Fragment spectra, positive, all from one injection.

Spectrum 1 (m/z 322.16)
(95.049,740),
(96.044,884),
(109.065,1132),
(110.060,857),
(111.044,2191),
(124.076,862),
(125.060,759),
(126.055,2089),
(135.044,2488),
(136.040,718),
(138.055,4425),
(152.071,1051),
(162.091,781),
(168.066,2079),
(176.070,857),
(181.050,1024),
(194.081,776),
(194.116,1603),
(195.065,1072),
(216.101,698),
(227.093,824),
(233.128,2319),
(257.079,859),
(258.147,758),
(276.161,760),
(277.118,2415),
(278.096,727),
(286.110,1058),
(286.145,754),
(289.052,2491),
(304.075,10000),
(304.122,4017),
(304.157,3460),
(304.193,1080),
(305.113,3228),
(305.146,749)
Fragments with one fitting formula: 152.071 C8H10NO2+, 138.055 C7H8NO2+, 126.055 C6H8NO2+, 125.060 C7H9O2+, 124.076 C7H10NO+, 111.044 C6H7O2+, 110.060 C6H8NO+, 109.065 C7H9O+, 96.044 C5H6NO+, 95.049 C6H7O+. No confident formula. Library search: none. Retention 1.8 min.

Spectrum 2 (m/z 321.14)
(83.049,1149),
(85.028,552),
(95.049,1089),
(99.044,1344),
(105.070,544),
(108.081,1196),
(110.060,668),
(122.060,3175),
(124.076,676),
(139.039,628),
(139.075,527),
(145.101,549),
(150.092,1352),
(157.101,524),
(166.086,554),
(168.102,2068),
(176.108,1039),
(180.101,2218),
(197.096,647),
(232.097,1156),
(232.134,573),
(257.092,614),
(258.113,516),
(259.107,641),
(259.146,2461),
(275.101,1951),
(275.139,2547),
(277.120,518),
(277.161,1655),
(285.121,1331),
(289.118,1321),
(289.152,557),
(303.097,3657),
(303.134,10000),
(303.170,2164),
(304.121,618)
Fragments with one fitting formula: 168.102 C9H14NO2+, 157.101 C12H13+, 150.092 C9H12NO+, 124.076 C7H10NO+, 122.060 C7H8NO+, 110.060 C6H8NO+, 108.081 C7H10N+, 105.070 C8H9+, 99.044 C5H7O2+, 95.049 C6H7O+, 85.028 C4H5O2+, 83.049 C5H7O+. No confident formula. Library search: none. Retention 2.2 min.

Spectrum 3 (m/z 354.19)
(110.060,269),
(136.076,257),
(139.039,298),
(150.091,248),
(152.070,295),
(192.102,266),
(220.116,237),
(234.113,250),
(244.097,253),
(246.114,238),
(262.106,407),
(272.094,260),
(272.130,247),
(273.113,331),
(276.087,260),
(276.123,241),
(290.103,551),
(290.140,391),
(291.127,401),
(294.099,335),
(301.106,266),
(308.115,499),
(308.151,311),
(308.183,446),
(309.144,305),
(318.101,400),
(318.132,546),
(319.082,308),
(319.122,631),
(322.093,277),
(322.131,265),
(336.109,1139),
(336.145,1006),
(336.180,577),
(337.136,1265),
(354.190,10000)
Fragments with one fitting formula: 152.070 C8H10NO2+, 150.091 C9H12NO+, 139.039 C7H7O3+, 136.076 C8H10NO+, 110.060 C6H8NO+. Commonly read as 136.076 (tyrosine immonium), though other structures fit. No confident formula. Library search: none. Retention 3.1 min.

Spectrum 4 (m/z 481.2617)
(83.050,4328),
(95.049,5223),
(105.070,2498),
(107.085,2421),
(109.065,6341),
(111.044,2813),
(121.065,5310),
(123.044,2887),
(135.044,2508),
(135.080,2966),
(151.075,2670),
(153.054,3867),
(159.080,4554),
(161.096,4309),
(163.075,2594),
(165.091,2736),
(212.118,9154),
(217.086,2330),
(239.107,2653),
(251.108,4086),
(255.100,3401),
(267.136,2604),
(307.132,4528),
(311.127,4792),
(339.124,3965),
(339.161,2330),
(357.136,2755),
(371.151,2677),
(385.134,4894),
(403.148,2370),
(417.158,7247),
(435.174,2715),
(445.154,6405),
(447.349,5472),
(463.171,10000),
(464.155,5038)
Fragments with one fitting formula: 135.080 C9H11O+, 123.044 C7H7O2+, 121.065 C8H9O+, 111.044 C6H7O2+, 109.065 C7H9O+, 107.085 C8H11+, 105.070 C8H9+, 95.049 C6H7O+, 83.050 C5H7O+. No confident formula. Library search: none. Retention 4.1 min.

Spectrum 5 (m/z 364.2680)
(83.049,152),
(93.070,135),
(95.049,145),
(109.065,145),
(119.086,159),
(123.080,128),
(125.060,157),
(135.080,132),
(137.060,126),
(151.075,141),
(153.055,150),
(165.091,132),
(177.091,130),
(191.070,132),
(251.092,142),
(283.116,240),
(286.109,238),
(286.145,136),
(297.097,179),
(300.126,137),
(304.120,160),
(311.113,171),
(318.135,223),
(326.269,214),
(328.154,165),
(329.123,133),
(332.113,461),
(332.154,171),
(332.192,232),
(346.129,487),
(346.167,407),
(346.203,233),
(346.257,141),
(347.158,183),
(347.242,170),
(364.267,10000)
Fragments with one fitting formula: 153.055 C8H9O3+, 135.080 C9H11O+, 125.060 C7H9O2+, 123.080 C8H11O+, 119.086 C9H11+, 109.065 C7H9O+, 95.049 C6H7O+, 93.070 C7H9+, 83.049 C5H7O+. No confident formula. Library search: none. Retention 4.2 min.

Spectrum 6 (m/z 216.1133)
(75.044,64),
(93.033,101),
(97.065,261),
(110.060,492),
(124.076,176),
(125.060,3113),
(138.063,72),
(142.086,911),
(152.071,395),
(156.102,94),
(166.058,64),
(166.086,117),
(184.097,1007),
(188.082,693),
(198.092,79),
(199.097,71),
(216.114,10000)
Fragments with one fitting formula: 124.076 C7H10NO+, 110.060 C6H8NO+, 97.065 C6H9O+. No confident formula. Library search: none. Retention 4.3 min.

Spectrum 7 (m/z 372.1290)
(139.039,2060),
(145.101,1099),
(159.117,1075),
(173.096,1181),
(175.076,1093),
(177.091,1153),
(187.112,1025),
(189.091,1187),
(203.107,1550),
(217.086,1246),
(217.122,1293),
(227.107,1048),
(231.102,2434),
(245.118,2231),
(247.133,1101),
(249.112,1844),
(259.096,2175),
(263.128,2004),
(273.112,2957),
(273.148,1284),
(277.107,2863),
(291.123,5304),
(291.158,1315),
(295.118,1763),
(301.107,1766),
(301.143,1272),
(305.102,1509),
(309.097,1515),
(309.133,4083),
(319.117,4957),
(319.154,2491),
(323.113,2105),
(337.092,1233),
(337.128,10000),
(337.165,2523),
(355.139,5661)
Fragments with one fitting formula: 159.117 C12H15+, 145.101 C11H13+, 139.039 C7H7O3+. No confident formula. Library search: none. Retention 4.4 min.

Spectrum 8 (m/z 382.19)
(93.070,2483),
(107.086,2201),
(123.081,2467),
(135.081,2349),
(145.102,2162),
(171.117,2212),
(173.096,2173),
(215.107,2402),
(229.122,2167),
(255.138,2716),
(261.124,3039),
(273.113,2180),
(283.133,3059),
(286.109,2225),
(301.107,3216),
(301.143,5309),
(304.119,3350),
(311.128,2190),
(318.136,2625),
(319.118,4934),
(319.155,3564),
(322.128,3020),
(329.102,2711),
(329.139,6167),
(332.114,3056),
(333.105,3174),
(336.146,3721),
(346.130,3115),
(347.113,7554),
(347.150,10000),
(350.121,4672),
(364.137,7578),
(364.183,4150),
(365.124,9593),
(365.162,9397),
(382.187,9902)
Fragments with one fitting formula: 171.117 C13H15+, 145.102 C11H13+, 135.081 C9H11O+, 123.081 C8H11O+, 107.086 C8H11+, 93.070 C7H9+. No confident formula. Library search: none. Retention 4.5 min.

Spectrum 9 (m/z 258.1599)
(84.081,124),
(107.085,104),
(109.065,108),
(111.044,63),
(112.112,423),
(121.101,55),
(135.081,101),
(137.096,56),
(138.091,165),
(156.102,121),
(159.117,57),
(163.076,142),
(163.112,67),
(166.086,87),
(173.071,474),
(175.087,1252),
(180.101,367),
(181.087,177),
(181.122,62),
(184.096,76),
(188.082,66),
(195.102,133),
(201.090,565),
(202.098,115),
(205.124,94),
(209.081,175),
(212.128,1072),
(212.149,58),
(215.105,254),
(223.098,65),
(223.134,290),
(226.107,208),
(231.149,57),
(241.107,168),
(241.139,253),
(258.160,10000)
Fragments with one fitting formula: 163.112 C11H15O+, 138.091 C8H12NO+, 135.081 C9H11O+, 112.112 C7H14N+, 109.065 C7H9O+, 107.085 C8H11+, 84.081 C5H10N+. No confident formula. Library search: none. Retention 5.7 min.

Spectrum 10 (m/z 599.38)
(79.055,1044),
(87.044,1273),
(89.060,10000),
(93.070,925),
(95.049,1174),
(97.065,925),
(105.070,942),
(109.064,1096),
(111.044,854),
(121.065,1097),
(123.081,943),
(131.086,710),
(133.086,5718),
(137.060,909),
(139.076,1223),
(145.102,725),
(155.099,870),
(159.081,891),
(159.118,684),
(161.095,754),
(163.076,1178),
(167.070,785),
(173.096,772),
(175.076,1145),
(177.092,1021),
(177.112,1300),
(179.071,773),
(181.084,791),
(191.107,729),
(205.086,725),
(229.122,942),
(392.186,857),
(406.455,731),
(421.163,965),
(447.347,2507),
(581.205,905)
Fragments with one fitting formula: 145.102 C11H13+, 139.076 C8H11O2+, 137.060 C8H9O2+, 133.086 C6H13O3+, 131.086 C10H11+, 123.081 C8H11O+, 121.065 C8H9O+, 111.044 C6H7O2+, 105.070 C8H9+, 95.049 C6H7O+, 93.070 C7H9+, 89.060 C4H9O2+, 87.044 C4H7O2+, 79.055 C6H7+. Commonly read as 133.086 (polyethylene glycol unit), 89.060 (polyethylene glycol unit), though other structures fit. No confident formula. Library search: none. Retention 5.9 min.

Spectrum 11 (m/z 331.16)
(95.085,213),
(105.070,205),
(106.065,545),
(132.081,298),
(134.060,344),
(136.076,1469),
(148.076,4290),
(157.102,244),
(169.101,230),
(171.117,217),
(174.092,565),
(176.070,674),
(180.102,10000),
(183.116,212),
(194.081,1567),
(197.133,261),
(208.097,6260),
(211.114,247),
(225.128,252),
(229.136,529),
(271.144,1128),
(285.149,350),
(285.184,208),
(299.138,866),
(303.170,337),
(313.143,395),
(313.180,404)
Fragments with one fitting formula: 136.076 C8H10NO+, 106.065 C7H8N+. No confident formula. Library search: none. Retention 6.9 min.

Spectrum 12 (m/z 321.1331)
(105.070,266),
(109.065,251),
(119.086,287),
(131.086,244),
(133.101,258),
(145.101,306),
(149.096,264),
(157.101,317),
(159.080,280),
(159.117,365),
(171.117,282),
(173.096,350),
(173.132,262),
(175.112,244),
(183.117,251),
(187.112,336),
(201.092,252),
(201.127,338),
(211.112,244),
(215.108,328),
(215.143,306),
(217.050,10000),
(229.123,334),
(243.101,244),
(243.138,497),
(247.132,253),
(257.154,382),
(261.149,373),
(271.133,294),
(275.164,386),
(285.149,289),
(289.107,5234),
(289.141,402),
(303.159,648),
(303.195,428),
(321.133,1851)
No confident formula. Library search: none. Retention 7.6 min.

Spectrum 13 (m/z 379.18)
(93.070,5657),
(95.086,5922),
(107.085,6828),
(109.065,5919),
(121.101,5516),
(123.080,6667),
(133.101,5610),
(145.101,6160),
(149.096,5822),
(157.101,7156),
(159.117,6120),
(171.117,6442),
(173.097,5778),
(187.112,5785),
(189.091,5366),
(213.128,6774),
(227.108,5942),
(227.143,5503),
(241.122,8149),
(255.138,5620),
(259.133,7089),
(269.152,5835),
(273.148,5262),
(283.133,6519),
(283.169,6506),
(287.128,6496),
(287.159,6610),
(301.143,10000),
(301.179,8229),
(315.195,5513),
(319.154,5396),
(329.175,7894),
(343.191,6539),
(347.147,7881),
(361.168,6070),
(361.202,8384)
Probably not a sample metabolite as such: calcium adduct ion, CaC16H34NO4Cl+. Retention 8.3 min.

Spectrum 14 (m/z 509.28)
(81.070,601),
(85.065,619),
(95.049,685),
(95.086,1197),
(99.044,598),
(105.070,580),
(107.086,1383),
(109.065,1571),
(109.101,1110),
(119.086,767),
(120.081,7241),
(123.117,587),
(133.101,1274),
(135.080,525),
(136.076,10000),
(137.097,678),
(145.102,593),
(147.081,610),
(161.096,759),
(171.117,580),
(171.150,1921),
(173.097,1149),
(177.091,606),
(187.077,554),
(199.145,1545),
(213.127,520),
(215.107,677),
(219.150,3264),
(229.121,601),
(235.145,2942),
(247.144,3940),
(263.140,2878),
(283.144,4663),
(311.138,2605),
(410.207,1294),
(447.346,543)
Fragments with one fitting formula: 171.150 C9H19N2O+, 171.117 C13H15+, 145.102 C11H13+, 137.097 C9H13O+, 136.076 C8H10NO+, 135.080 C9H11O+, 133.101 C10H13+, 123.117 C9H15+, 120.081 C8H10N+, 119.086 C9H11+, 109.101 C8H13+, 109.065 C7H9O+, 107.086 C8H11+, 105.070 C8H9+, 99.044 C5H7O2+, 95.086 C7H11+, 95.049 C6H7O+, 85.065 C5H9O+, 81.070 C6H9+. Commonly read as 136.076 (tyrosine immonium), 120.081 (phenylalanine immonium), though other structures fit. No confident formula. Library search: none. Retention 8.8 min.

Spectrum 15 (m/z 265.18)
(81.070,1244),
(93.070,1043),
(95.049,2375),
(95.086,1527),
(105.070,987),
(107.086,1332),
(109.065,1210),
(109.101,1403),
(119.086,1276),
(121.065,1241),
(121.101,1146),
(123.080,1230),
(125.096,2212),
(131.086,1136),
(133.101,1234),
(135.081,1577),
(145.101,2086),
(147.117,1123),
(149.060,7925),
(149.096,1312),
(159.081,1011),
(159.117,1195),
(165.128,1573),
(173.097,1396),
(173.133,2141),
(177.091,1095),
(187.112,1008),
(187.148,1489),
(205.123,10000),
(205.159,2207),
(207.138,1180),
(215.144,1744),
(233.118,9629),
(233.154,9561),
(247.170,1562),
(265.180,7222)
Fragments with one fitting formula: 173.133 C13H17+, 165.128 C11H17O+, 159.117 C12H15+, 149.096 C10H13O+, 147.117 C11H15+, 145.101 C11H13+, 135.081 C9H11O+, 133.101 C10H13+, 131.086 C10H11+, 125.096 C8H13O+, 123.080 C8H11O+, 121.101 C9H13+, 121.065 C8H9O+, 119.086 C9H11+, 109.101 C8H13+, 109.065 C7H9O+, 107.086 C8H11+, 105.070 C8H9+, 95.086 C7H11+, 95.049 C6H7O+, 93.070 C7H9+, 81.070 C6H9+. No confident formula. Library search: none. Retention 9.7 min.

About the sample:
Source given for the study: environmental samples
Mass spectrometer: Q Exactive
Preparation in this study: Water samples extracted by solid-phase extraction (PPL), analyzed by LC-MS/MS on a Q Exactive, positive-mode data-dependent acquisition.
Study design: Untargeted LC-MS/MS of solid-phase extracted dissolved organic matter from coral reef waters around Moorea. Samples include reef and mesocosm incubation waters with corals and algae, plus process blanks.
Setting: coral reef, Moorea
Material: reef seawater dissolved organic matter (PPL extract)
Extract: solid-phase extraction (PPL)
Project: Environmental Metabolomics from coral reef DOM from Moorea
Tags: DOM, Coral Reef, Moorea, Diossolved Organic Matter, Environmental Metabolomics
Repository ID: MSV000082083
